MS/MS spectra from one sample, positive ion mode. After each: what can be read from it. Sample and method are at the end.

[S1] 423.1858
- 261.1305; 100 (C10H22NaO6+ (loss of C6H10O5))
- 423.1834; 98 (precursor)
- 139.0388; 32 (C7H7O3+)
- 277.0948; 25
- 123.0440; 14 (C7H7O2+)
- 262.1341; 13
- 208.9901; 11 (C3H6NaO9+)
- 291.0868; 11
- 165.0564; 8
- 188.0733; 6
- 120.0823; 6
- 147.0460; 5
- 265.0152; 5
- 233.0717; 4
- 205.0990; 3
- 251.0823; 3
- 277.0668; 3
- 140.0701; 2
- 207.0546; 2
- 163.0284; 2
Call: Ion C16H32NaO11+, likely [M+Na]+ of C16H32O11; structure open. (p = 0.85). Observed at 0.9 min.

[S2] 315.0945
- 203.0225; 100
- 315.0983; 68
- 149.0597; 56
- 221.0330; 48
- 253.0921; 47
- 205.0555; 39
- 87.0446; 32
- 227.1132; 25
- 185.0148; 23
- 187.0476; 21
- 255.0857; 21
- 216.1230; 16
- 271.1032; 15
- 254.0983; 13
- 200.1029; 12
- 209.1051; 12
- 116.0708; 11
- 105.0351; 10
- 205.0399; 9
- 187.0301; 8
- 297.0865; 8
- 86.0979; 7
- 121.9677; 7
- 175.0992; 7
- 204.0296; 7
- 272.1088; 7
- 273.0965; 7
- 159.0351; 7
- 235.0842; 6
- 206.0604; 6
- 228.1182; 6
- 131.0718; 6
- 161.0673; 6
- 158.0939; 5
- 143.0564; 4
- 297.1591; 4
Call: Low-mass fragments fit 116.0708 C5H10NO2+, 87.0446 C4H7O2+. No confident formula. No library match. Observed at 0.9 min.

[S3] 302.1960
- 102.0917; 100 (C5H12NO+)
- 302.1957; 84 (precursor)
- 151.0388; 55 (C8H7O3+ (loss of C7H21NO2))
- 123.1184; 25
- 86.0969; 21 (C5H12N+)
- 137.0598; 20 (C8H9O2+ (loss of C7H19NO3))
- 123.0441; 19 (C7H7O2+ (loss of C8H21NO3))
- 147.0458; 13
- 84.0813; 12 (C5H10N+)
- 203.0226; 11
- 114.0564; 10
- 81.0712; 9
- 159.1150; 9
- 165.0569; 9
- 139.0408; 8
- 221.0369; 7
- 132.1035; 7
- 181.0520; 7
- 183.1025; 6 (C10H15O3+ (loss of C5H13NO2))
- 275.9900; 6
- 103.0959; 6
- 84.0455; 4
- 116.0722; 3
- 145.0991; 3
- 143.1082; 3
- 130.0510; 3
- 128.1081; 3
- 193.0514; 3
- 102.0563; 3
- 124.1208; 3
- 95.0499; 3
- 111.0452; 2
- 163.0403; 2
- 100.0769; 2
- 173.0942; 2
- 215.0918; 2
Call: [M+H]+ of C15H27NO5; best candidate, uncertain: CC1(C)CC(OC(=O)CCC(=O)O)CC(C)(C)N1CCO. (p = 0.68). Observed at 0.9 min.
Candidates for C15H27NO5 [M+H]+, with the chance of each: CC1(C)CC(OC(=O)CCC(=O)O)CC(C)(C)N1CCO, p=68% | other, p=32%

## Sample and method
Source given for the study: environmental samples
MS platform: Q Exactive
Extract: 50% ethanol swab
Material: surface swab
Setting: roommates apartment
Study: MS Human Habitat Group 4
Tags: Room, floor, furniture, environment
Accession: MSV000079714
